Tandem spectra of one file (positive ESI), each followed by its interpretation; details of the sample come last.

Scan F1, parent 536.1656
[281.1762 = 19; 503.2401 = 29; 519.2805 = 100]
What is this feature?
Likely siloxane background ion. This scan alone may not settle the call. RT = 1.3 min

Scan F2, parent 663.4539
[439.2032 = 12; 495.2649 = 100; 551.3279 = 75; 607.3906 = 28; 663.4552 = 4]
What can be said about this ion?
Likely Tris(2,4-di-tert-butylphenyl)phosphate, CC(C)(C)c1ccc(OP(=O)(Oc2ccc(C(C)(C)C)cc2C(C)(C)C)Oc2ccc(C(C)(C)C)cc2C(C)(C)C)c(C(C)(C)C)c1 (C42H63O4P, [M+H]+). Likely class: Organic phosphoric acids and derivatives. RT = 1.3 min.
Assigned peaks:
- 439.2032 C26H32O4P+
- 495.2649 C30H40O4P+
- 551.3279 C34H48O4P+
- 607.3906 C38H56O4P+ (loss of C4H8)
- 663.4552 C42H64O4P+ (precursor)
Ranked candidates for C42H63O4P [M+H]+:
- Tris(2,4-di-tert-butylphenyl)phosphate, CC(C)(C)c1ccc(OP(=O)(Oc2ccc(C(C)(C)C)cc2C(C)(C)C)Oc2ccc(C(C)(C)C)cc2C(C)(C)C)c(C(C)(C)C)c1 0.80
- tris(3,5-ditert-butylphenyl) phosphate, CC(C)(C)c1cc(OP(=O)(Oc2cc(C(C)(C)C)cc(C(C)(C)C)c2)Oc2cc(C(C)(C)C)cc(C(C)(C)C)c2)cc(C(C)(C)C)c1 0.04
- not listed 0.16

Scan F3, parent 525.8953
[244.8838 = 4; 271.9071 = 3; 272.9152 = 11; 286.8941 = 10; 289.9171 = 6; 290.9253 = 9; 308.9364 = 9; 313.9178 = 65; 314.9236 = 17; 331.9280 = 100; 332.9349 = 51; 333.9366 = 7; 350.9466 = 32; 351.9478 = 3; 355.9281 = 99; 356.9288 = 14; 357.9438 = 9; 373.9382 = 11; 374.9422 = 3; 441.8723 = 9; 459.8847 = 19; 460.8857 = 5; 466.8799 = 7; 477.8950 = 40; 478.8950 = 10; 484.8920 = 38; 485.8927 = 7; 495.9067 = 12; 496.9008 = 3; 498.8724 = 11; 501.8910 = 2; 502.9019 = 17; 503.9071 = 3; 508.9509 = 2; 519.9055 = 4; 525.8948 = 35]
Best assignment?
Likely inorganic or metal-containing ion. RT = 1.3 min

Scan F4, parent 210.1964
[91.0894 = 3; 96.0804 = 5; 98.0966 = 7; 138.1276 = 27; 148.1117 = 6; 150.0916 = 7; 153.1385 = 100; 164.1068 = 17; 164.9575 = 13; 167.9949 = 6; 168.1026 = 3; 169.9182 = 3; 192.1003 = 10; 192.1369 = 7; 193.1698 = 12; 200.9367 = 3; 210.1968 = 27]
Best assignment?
Ion C12H24N3+, likely [M+H]+ of C12H23N3; structure open. This scan alone may not settle the call. RT = 1.4 min.
Assigned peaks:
- 96.0804 C6H10N+
- 98.0966 C6H12N+
- 138.1276 C9H16N+ (loss of C3H8N2)
- 153.1385 C9H17N2+ (loss of C3H7N)
- 193.1698 C12H21N2+ (loss of NH3)
- 210.1968 C12H24N3+ (precursor)

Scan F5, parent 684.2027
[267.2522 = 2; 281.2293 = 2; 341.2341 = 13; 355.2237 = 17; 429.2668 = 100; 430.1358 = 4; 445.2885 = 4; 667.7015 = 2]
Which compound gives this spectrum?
Likely siloxane background ion. This scan alone may not settle the call. RT = 1.4 min

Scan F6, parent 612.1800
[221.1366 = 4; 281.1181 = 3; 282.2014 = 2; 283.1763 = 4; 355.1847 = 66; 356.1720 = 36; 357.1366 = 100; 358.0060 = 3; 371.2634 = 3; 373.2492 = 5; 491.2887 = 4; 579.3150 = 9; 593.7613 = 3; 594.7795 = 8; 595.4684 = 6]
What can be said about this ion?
Likely siloxane background ion. This scan alone may not settle the call. RT = 1.4 min

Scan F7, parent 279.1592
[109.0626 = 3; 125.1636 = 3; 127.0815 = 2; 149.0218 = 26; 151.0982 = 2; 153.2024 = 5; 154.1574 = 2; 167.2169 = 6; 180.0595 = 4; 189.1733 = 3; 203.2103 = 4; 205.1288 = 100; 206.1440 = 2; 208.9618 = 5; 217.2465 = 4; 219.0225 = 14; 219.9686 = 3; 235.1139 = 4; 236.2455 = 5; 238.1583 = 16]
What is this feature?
Tentative composition C16H23O4+. Much of the strong signal is not assigned to this ion. RT = 1.5 min

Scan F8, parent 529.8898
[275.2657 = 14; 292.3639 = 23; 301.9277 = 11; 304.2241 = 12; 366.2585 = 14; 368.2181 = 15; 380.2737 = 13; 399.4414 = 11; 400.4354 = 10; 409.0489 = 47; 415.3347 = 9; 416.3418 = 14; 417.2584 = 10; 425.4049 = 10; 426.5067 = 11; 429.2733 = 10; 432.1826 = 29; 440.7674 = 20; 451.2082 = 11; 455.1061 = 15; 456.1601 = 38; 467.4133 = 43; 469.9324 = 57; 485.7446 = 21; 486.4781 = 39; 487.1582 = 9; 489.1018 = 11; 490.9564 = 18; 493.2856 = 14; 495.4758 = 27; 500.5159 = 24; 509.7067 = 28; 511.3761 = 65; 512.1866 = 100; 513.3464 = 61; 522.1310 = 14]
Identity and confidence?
Likely inorganic or metal-containing ion. This scan alone may not settle the call. RT = 1.5 min

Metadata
Source: Homo sapiens
MS platform: LTQ Orbitrap Velos
Preparation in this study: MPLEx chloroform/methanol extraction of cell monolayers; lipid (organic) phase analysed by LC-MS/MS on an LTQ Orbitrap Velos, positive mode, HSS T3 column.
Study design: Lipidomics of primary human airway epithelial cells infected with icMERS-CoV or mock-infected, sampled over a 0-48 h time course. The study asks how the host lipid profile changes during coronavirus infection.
Time: 24 h
Material: primary human airway epithelial cells
Treatment: icMERS-CoV infection
Method: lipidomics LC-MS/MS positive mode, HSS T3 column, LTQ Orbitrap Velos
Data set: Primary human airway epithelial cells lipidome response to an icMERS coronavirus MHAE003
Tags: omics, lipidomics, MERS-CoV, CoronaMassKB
